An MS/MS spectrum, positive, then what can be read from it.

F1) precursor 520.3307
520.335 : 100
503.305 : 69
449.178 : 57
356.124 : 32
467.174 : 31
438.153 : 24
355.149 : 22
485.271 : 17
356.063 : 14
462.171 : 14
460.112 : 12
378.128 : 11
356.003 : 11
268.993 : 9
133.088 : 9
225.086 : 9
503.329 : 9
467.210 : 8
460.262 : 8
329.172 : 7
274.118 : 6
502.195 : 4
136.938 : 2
Best ion formula, uncertain: C22H50NO12+. This scan alone may not settle the call. RT = 0.4 min

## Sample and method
Run type: pooled QC
Method: QTOF positive mode
Study: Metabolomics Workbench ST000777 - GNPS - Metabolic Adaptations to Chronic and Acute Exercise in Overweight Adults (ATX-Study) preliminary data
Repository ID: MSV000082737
